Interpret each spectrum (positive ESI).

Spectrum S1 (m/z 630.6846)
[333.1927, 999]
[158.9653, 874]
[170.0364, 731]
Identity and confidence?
Likely inorganic or metal-containing ion. This scan alone may not settle the call. Estimated probability 0.68. RT = 694 s

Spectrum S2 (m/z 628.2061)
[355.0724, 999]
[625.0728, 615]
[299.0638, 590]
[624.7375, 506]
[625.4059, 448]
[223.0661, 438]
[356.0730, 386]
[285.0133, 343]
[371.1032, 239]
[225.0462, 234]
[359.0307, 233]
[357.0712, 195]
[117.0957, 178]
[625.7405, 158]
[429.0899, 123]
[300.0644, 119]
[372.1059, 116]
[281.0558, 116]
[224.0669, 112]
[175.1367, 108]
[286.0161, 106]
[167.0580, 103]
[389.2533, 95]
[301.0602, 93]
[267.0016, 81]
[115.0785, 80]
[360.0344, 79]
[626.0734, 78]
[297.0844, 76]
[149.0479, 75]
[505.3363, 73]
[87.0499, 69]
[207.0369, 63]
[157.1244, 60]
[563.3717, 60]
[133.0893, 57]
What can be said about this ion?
Likely siloxane background ion. Estimated probability 0.95. RT = 546 s

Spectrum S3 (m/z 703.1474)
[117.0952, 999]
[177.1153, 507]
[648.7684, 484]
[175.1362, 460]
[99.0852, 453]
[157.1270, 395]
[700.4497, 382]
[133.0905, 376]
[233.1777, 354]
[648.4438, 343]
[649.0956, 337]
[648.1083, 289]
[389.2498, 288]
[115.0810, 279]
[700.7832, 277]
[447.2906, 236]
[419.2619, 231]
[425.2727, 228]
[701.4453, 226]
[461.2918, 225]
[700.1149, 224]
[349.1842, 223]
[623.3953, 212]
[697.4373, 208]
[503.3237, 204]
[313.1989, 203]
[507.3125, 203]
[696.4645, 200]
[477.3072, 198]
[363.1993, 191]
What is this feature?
Likely siloxane background ion. This scan alone may not settle the call. Estimated probability 0.93. RT = 570 s

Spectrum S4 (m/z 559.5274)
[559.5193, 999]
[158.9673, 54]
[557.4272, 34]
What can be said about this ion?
Likely inorganic or metal-containing ion. This scan alone may not settle the call. Estimated probability 0.78. RT = 694 s

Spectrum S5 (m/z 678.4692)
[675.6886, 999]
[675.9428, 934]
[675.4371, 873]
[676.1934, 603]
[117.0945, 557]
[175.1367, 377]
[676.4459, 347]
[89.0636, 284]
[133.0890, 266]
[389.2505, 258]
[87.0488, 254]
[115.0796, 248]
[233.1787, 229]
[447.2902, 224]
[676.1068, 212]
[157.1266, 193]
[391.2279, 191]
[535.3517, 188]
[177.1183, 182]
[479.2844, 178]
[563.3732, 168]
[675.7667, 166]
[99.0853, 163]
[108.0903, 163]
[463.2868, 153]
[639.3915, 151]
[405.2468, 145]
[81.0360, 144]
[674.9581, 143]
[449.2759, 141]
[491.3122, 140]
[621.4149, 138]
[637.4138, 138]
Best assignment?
Best ion formula, uncertain: C35H69NO9P+. The call may need more than this one scan. RT = 586 s

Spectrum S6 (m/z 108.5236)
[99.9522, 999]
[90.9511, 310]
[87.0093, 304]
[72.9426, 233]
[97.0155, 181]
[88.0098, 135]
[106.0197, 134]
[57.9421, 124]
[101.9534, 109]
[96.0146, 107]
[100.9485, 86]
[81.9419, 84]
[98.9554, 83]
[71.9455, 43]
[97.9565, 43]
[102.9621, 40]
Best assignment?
Likely inorganic or metal-containing ion. Estimated probability 0.80. RT = 743 s

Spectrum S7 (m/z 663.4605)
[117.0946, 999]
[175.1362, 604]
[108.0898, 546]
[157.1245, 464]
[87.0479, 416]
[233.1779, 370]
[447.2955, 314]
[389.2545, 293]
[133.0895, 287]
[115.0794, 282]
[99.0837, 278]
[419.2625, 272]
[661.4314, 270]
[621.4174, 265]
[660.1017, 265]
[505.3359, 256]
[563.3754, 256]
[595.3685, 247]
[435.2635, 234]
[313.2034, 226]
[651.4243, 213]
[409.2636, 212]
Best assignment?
Neutral losses: C3H6 to 621.4174. RT = 588 s

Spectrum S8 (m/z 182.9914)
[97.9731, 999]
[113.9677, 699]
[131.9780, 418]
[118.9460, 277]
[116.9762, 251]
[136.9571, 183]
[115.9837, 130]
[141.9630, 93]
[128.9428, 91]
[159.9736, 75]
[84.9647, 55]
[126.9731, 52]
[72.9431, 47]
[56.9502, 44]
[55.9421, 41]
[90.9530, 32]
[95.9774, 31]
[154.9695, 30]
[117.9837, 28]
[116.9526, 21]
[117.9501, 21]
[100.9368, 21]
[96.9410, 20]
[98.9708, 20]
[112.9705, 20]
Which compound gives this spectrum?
Likely inorganic or metal-containing ion. Estimated probability 0.80. RT = 747 s

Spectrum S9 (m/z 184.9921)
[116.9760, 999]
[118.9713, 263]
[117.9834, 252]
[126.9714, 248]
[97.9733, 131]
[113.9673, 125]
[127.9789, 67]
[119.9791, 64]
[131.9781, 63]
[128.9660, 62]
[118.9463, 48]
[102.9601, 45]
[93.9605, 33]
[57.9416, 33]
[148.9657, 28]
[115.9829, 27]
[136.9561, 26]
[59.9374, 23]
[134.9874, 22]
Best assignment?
Likely inorganic or metal-containing ion. Estimated probability 0.80. RT = 742 s

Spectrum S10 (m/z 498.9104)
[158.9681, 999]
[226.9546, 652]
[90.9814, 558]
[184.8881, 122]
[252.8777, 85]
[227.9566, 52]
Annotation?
Likely inorganic or metal-containing ion. Estimated probability 0.80. RT = 733 s

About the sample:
Sample origin: Mus musculus
MS platform: impact
This injection: time: day 14 post-infection; extract: 50% methanol; material: feces; treatment: uninfected control; health: healthy; method: LC-MS C18 positive ESI, maXis Impact; latitude and longitude as deposited: 32.84 N, 117.26 W; infection phase: post
